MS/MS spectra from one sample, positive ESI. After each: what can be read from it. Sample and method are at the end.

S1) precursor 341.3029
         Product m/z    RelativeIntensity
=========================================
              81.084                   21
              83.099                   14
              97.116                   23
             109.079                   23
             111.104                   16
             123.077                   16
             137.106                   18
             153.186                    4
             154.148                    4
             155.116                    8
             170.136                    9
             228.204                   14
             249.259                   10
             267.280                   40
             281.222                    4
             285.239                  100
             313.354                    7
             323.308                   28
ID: Best ion formula, uncertain: C21H41O3+. This scan alone may not settle the call. Observed at 1877 s.

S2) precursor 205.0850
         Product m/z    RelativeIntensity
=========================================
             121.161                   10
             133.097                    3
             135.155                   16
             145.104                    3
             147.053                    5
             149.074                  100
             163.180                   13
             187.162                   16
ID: Best ion formula, uncertain: C12H13O3+. This scan alone may not settle the call. Much of the strong signal is not assigned to this ion. Observed at 1814 s.

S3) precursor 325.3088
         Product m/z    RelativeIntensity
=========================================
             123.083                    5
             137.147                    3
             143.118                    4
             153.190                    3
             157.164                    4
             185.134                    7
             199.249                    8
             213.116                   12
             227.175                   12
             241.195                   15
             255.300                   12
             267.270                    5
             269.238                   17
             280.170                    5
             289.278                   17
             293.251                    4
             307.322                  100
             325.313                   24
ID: The ion is C21H41O2+. This scan alone may not settle the call. Much of the strong signal is not assigned to this ion. Observed at 1856 s.

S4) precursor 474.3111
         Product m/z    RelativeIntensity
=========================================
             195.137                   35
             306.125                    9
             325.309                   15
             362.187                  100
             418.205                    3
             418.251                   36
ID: Formula candidates: C28H45NO3P+, score 0.24. Observed at 1864 s.

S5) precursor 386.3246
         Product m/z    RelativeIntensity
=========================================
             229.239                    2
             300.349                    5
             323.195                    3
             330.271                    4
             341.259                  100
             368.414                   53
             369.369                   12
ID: Best ion formula, uncertain: C22H44NO4+. This scan alone may not settle the call. Observed at 1760 s.

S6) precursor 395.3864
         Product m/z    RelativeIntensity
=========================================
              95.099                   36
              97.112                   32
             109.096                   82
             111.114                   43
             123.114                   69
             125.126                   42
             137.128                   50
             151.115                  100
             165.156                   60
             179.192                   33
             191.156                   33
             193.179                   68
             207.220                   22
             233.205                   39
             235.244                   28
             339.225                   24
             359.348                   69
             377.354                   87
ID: The ion is C26H51O2+. This scan alone may not settle the call. Much of the strong signal is not assigned to this ion. Observed at 1815 s.

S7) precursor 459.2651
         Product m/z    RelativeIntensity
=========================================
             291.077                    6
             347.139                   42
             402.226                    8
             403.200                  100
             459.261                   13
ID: Best ion formula, uncertain: C27H40O4P+. Observed at 1763 s.

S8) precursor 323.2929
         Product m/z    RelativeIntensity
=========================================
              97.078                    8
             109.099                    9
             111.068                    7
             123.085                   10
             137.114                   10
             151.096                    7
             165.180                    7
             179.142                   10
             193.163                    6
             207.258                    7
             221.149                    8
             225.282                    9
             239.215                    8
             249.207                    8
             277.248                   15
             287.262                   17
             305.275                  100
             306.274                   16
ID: The ion is C21H39O2+. This scan alone may not settle the call. Much of the strong signal is not assigned to this ion. Observed at 1810 s.

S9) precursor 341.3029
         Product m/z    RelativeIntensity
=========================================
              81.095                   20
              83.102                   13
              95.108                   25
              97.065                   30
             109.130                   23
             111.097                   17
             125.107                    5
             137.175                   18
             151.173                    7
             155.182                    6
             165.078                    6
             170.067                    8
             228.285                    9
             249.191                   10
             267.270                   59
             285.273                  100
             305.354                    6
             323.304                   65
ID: The ion is C21H41O3+. This scan alone may not settle the call. Observed at 1808 s.

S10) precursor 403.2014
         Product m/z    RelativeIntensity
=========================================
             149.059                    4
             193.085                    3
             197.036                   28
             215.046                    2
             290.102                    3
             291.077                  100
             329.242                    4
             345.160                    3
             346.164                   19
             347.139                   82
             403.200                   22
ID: Best ion formula, uncertain: C23H32O4P+. Confidence 0.60. Observed at 1770 s.
Candidates for C23H31O4P [M+H]+, with the chance of each: Cc1cc2c(c(C(C)(C)C)c1)OP(=O)(O)Oc1c(cc(C)cc1C(C)(C)C)C2, p=0.16; something else, p=0.84
Peak formulas, by exact mass: 197.036 C9H10O3P+; 291.077 C15H16O4P+; 347.139 C19H24O4P+ loss of C4H8; 403.200 C23H32O4P+ precursor

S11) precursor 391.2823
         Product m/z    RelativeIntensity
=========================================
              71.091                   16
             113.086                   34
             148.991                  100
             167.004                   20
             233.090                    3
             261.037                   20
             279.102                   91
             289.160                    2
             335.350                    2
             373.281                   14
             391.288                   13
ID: Best ion formula, uncertain: C24H39O4+. This scan alone may not settle the call. Much of the strong signal is not assigned to this ion. Observed at 1882 s.

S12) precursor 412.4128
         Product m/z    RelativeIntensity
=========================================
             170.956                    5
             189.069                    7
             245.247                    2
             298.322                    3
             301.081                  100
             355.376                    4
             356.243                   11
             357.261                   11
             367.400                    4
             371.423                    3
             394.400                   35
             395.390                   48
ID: Best ion formula, uncertain: C26H54NO2+. Observed at 1846 s.

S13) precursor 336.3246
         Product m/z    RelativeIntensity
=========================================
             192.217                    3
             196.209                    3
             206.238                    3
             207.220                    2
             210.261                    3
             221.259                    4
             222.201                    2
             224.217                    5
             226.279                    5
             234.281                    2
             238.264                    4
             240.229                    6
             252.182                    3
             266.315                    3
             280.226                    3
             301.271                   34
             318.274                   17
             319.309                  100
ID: The ion is C22H42NO+. This scan alone may not settle the call. Much of the strong signal is not assigned to this ion. Observed at 1868 s.

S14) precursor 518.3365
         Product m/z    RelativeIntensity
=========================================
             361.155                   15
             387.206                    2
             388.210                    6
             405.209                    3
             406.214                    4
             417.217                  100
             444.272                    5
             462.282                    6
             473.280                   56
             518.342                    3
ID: Precursor loses C2H7N to 473.280. Formula candidates: C30H49NO4P+, score 0.76. The first would be C30H48NO4P as [M+H]+. Assuming C30H49NO4P+: fragments: 473.280 C28H42O4P+, 417.217 C24H34O4P+, 361.155 C20H26O4P+. Observed at 1798 s.

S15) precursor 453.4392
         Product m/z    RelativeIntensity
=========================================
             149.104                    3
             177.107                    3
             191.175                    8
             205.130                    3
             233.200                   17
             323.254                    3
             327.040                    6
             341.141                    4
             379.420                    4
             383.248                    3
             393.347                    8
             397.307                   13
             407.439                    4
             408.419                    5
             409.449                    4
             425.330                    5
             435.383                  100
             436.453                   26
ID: The ion is C28H57N2O2+. This scan alone may not settle the call. Much of the strong signal is not assigned to this ion. Observed at 1847 s.

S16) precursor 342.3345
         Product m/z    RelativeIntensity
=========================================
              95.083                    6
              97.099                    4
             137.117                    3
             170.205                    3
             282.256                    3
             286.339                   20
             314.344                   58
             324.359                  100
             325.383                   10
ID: Best ion formula, uncertain: C21H44NO2+. This scan alone may not settle the call. Observed at 1876 s.

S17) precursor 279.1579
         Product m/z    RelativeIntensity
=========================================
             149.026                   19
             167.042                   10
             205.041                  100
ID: Best ion formula, uncertain: C16H23O4+. Much of the strong signal is not assigned to this ion. Observed at 1849 s.

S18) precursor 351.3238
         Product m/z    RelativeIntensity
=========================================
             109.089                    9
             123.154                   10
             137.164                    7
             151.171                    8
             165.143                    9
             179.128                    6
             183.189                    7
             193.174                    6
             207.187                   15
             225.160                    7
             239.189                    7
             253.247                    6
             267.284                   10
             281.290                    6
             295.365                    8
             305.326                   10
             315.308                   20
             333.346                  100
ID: The ion is C23H43O2+. This scan alone may not settle the call. Much of the strong signal is not assigned to this ion. Observed at 1880 s.

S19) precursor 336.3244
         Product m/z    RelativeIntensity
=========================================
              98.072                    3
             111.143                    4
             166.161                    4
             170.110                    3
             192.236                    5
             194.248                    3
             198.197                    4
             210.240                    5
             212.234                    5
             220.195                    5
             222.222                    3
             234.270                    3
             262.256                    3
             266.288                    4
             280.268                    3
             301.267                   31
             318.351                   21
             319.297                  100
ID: Best ion formula, uncertain: C22H42NO+. Confidence 0.57. Observed at 1785 s.
Peak formulas, by exact mass: 319.297 C22H39O+ loss of NH3

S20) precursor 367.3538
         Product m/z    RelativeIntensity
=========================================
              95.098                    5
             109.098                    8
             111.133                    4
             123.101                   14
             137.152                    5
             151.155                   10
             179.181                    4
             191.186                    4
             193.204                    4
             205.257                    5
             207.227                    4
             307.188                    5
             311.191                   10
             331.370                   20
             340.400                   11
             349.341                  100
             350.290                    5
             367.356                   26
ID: Best ion formula, uncertain: C24H47O2+. This scan alone may not settle the call. Observed at 1803 s.

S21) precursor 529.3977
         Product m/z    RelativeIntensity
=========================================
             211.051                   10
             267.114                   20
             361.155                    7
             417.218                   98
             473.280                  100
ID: The ion is C32H53N2O4+. This ion alone may not settle the call. Much of the strong signal is not assigned to this ion. Observed at 1826 s.

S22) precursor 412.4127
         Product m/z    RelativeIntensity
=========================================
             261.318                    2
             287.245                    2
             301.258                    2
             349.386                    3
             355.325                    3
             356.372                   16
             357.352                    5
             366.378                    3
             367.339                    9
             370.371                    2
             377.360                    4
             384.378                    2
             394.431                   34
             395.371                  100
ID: Best ion formula, uncertain: C26H54NO2+. This scan alone may not settle the call. Much of the strong signal is not assigned to this ion. Observed at 1780 s.

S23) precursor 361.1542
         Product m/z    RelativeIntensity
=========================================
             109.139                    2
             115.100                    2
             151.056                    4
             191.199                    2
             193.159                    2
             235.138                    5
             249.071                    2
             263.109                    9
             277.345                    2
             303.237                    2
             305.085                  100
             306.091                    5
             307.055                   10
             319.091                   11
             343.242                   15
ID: Best ion formula, uncertain: C19H22FN2O4+. This scan alone may not settle the call. Much of the strong signal is not assigned to this ion. Observed at 1800 s.

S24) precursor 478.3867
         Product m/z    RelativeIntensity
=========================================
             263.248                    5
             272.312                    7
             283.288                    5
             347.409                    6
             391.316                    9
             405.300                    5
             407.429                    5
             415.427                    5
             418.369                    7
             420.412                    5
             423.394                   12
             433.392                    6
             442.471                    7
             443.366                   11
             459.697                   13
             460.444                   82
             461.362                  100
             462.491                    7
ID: Best ion formula, uncertain: C29H52NO4+. Observed at 1843 s.

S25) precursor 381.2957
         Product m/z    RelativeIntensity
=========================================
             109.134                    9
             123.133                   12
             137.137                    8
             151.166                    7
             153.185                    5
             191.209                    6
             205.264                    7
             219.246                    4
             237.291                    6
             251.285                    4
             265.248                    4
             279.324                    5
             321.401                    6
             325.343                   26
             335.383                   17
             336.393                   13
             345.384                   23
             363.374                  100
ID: Best ion formula, uncertain: C21H42NaO4+. This scan alone may not settle the call. Observed at 1828 s.

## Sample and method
Species: Homo sapiens
MS platform: LTQ Orbitrap Velos
Study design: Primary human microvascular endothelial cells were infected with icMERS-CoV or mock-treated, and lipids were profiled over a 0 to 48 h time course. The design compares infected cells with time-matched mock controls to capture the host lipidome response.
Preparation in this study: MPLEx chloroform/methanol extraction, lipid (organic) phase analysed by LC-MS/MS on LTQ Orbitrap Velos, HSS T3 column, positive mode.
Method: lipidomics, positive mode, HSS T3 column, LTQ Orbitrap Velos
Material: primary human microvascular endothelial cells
Extract: MPLEx chloroform phase (lipids)
Time: 24 h
Treatment: icMERS-CoV infection
Dataset: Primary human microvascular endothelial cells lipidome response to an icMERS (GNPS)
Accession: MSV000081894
